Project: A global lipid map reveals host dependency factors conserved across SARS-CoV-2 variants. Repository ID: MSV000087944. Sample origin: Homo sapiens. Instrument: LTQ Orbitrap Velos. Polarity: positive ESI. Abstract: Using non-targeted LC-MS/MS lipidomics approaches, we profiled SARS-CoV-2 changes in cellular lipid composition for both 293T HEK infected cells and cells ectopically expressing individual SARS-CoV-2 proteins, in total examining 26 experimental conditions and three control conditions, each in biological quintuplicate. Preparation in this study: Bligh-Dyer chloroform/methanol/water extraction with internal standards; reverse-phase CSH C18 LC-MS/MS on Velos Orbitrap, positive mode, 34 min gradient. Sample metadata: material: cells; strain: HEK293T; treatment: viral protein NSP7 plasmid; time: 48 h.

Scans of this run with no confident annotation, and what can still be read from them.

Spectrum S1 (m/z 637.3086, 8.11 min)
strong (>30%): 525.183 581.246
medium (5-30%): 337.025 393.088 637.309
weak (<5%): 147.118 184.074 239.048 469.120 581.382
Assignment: Mass differences fit C4H8 to 581.246. Ranked ion formulas (unconfirmed): C28H46N4NaO11+ (96% of fragment height). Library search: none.

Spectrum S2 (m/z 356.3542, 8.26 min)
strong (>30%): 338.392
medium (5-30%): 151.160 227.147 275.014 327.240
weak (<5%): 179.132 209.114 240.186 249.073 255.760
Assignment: Ion formula C22H46NO2+; adduct and structure open. Much of the strong signal is not assigned to this ion.

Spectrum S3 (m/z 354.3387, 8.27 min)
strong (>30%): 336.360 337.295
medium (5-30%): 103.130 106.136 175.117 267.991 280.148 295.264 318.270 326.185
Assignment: Ion formula probably C22H44NO2+. Much of the strong signal is not assigned to this ion.

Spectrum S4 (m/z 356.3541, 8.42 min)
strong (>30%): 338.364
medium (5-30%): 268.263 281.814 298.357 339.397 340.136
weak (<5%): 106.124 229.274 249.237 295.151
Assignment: Ion formula C22H46NO2+; adduct and structure open. Much of the strong signal is not assigned to this ion.

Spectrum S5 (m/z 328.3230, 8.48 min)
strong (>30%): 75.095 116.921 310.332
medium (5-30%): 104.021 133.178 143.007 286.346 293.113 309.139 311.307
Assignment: Ion formula probably C20H42NO2+. Much of the strong signal is not assigned to this ion.

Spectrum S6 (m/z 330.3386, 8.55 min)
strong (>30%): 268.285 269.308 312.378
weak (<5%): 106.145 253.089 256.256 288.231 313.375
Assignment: Ion formula probably C20H44NO2+. A better scan would help confirm this. Much of the strong signal is not assigned to this ion.

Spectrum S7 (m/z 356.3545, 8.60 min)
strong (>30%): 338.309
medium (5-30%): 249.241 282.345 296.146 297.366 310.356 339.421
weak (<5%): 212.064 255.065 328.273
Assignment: Ion formula probably C22H46NO2+. Much of the strong signal is not assigned to this ion.

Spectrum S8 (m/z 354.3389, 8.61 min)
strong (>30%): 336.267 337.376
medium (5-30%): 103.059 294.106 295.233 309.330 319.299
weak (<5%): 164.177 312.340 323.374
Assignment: Ion formula probably C22H44NO2+. A better scan would help confirm this. Much of the strong signal is not assigned to this ion.

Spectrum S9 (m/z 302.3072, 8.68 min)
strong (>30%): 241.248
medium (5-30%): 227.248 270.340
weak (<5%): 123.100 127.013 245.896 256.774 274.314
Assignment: Ion formula C18H40NO2+; adduct and structure open. Much of the strong signal is not assigned to this ion.

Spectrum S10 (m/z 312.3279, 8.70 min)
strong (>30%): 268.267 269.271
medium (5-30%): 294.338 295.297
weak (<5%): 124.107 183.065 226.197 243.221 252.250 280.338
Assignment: Ion formula probably C20H42NO+. A better scan would help confirm this.

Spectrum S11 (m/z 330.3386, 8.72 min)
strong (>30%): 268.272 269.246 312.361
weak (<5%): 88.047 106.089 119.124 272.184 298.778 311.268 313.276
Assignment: Ion formula probably C20H44NO2+. Much of the strong signal is not assigned to this ion.

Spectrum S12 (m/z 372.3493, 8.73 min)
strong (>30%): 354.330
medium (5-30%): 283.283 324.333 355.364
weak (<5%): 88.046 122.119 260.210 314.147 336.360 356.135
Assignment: Ion formula probably C22H46NO3+. Much of the strong signal is not assigned to this ion.

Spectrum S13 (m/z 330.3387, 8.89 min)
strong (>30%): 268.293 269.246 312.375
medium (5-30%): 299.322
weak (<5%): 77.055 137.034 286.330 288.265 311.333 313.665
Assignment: Ion formula probably C20H44NO2+. A better scan would help confirm this. Much of the strong signal is not assigned to this ion.

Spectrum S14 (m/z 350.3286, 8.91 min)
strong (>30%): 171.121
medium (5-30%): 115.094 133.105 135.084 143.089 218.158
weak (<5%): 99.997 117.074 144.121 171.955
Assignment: Ion formula probably C19H44NO4+. This ion alone may not settle the call. Much of the strong signal is not assigned to this ion.

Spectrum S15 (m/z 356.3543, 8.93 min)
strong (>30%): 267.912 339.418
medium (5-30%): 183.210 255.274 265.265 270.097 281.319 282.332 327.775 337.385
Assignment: Ion formula C22H46NO2+; adduct and structure open.
